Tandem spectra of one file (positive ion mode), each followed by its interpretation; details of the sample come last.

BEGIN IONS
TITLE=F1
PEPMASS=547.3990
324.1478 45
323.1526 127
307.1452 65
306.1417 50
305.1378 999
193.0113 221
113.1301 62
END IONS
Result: Tentatively Tris(2-ethylhexyl)trimellitate, CCCCC(CC)COC(=O)c1ccc(C(=O)OCC(CC)CCCC)c(C(=O)OCC(CC)CCCC)c1 or a related isomer (C33H54O6, [M+H]+). RT 432 s.
Assigned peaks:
  193.0113 C9H5O5+
  305.1378 C17H21O5+
Ranked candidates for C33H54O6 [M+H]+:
  0.35 Tris(2-ethylhexyl)trimellitate, CCCCC(CC)COC(=O)c1ccc(C(=O)OCC(CC)CCCC)c(C(=O)OCC(CC)CCCC)c1
  0.16 trioctyl benzene-1,2,4-tricarboxylate, CCCCCCCCOC(=O)c1ccc(C(=O)OCCCCCCCC)c(C(=O)OCCCCCCCC)c1
  0.13 tris(2-methylheptyl) benzene-1,2,4-tricarboxylate, CCCCCC(C)COC(=O)c1ccc(C(=O)OCC(C)CCCCC)c(C(=O)OCC(C)CCCCC)c1
  0.36 none of these

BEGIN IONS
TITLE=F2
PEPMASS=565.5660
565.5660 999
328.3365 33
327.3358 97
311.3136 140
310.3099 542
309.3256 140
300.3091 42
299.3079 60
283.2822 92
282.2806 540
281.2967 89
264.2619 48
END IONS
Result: [M+H]+ of C36H72N2O2; probably N-[2-(hexadecanoylamino)ethyl]octadecanamide, CCCCCCCCCCCCCCCCCC(=O)NCCNC(=O)CCCCCCCCCCCCCCC or a near isomer. RT 441 s.
Assigned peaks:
  281.2967 C18H37N2+
  282.2806 C18H36NO+
  309.3256 C20H41N2+
  310.3099 C20H40NO+
  327.3358 C20H43N2O+
  565.5660 C36H73N2O2+ (precursor)
Ranked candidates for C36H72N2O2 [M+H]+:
  0.72 N-[2-(hexadecanoylamino)ethyl]octadecanamide, CCCCCCCCCCCCCCCCCC(=O)NCCNC(=O)CCCCCCCCCCCCCCC
  0.28 none of these

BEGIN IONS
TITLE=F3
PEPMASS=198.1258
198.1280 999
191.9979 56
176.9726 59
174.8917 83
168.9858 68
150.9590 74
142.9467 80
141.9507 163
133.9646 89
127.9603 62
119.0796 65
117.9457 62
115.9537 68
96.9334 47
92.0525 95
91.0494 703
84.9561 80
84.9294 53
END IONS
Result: Ion formula C14H16N+; adduct and structure open. A better scan would help confirm this. RT 451 s.

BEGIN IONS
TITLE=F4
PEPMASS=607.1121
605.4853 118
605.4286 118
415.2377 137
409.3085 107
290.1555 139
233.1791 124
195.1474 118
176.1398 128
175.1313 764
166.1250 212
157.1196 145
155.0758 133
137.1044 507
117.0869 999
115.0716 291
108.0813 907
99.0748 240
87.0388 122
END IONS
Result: Fragments with one fitting formula: 108.0813 C7H10N+. RT 425 s.

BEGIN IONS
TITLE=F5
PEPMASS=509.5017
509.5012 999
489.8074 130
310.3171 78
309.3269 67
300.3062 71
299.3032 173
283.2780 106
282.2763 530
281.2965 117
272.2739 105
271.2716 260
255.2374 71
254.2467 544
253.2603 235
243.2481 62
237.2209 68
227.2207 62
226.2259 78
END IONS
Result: Tentatively N-[2-(tetradecanoylamino)ethyl]hexadecanamide, CCCCCCCCCCCCCCCC(=O)NCCNC(=O)CCCCCCCCCCCCC or a related isomer (C32H64N2O2, [M+H]+). A better scan would help confirm this. RT 423 s.
Assigned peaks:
  237.2209 C16H29O+
  253.2603 C16H33N2+
  254.2467 C16H32NO+
  271.2716 C16H35N2O+
  281.2965 C18H37N2+
  282.2763 C18H36NO+
  299.3032 C18H39N2O+
  309.3269 C20H41N2+
  509.5012 C32H65N2O2+ (precursor)
Ranked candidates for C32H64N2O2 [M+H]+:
  0.69 N-[2-(tetradecanoylamino)ethyl]hexadecanamide, CCCCCCCCCCCCCCCC(=O)NCCNC(=O)CCCCCCCCCCCCC
  0.31 none of these

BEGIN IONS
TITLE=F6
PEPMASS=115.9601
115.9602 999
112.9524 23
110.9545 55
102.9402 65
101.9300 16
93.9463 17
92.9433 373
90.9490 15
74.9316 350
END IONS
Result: Likely inorganic or metal-containing ion. RT 449 s.

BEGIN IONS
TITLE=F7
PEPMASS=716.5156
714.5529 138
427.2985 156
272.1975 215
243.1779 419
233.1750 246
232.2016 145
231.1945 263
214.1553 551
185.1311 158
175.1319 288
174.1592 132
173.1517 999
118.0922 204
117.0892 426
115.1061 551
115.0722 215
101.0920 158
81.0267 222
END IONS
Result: Ion formula probably C35H74NO13+. This spectrum alone may not be enough to confirm it. RT 418 s.
Assigned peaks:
  117.0892 C6H13O2+
  173.1517 C10H21O2+
  175.1319 C9H19O3+
  185.1311 C14H17+
  231.1945 C13H27O3+
  233.1750 C12H25O4+
Ranked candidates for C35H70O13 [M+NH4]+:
  0.31 CCCCCCCCCCCCCOCCOCCOCCOCCOCCOCCOCCOCCOCCOCCOCC(=O)O
  0.69 none of these

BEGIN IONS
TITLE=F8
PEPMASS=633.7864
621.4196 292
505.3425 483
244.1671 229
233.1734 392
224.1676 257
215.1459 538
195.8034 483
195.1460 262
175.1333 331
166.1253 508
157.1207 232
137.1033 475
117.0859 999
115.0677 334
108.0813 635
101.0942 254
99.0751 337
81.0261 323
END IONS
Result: Fragments with one fitting formula: 108.0813 C7H10N+. RT 442 s.

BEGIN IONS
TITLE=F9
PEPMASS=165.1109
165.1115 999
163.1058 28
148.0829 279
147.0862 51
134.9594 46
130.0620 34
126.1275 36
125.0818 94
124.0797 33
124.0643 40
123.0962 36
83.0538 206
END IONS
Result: Precursor loses NH3 to 148.0829. Fragments with one fitting formula: 126.1275 C8H16N+. RT 451 s.

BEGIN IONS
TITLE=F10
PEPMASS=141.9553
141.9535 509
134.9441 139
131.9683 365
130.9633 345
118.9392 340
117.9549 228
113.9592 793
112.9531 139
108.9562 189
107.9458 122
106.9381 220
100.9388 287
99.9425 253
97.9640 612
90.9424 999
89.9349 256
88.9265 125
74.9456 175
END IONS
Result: Likely inorganic or metal-containing ion. RT 452 s.

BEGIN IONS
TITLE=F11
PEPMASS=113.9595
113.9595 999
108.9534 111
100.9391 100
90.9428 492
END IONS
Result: Likely inorganic or metal-containing ion. RT 452 s.

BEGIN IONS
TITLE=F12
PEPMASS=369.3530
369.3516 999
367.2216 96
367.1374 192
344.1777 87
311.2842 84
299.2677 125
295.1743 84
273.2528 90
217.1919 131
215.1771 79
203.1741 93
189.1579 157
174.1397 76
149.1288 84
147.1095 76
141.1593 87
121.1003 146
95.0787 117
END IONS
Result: Ion formula C27H45+; adduct and structure open. A better scan would help confirm this. RT 419 s.

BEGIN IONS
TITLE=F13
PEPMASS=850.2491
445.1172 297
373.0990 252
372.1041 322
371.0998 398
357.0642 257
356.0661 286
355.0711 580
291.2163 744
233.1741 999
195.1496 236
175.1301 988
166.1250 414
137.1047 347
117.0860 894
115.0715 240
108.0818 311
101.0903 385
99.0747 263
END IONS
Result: Likely siloxane background ion. A better scan would help confirm this. RT 410 s.

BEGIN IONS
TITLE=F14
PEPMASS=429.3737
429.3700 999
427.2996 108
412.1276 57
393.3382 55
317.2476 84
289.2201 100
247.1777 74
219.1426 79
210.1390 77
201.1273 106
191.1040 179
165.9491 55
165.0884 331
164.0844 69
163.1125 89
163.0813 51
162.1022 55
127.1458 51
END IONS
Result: Ion formula probably C29H49O2+. RT 422 s.

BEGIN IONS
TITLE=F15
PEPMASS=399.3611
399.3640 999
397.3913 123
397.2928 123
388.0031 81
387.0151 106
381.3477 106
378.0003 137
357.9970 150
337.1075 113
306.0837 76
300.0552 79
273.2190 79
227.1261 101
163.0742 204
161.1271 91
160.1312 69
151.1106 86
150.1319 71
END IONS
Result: Ion formula probably C28H47O+. A better scan would help confirm this. RT 420 s.

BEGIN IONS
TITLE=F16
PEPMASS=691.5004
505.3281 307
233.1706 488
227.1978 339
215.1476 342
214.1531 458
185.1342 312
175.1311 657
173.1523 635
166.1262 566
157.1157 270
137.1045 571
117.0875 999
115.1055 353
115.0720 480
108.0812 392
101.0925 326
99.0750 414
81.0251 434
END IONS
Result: Fragments with one fitting formula: 108.0812 C7H10N+. RT 410 s.

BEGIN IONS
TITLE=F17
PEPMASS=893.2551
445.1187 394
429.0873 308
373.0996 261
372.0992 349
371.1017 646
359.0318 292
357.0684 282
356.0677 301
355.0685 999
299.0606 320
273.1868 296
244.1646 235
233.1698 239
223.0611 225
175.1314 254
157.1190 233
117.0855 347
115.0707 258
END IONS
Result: Likely siloxane background ion. A better scan would help confirm this. RT 410 s.

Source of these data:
Organism or sample type: Homo sapiens
Instrument: maXis
Study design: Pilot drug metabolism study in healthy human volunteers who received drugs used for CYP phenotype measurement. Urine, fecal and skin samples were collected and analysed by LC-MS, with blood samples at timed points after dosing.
Clinical group: healthy
Material: skin
Project: DrugMetabolism
Repository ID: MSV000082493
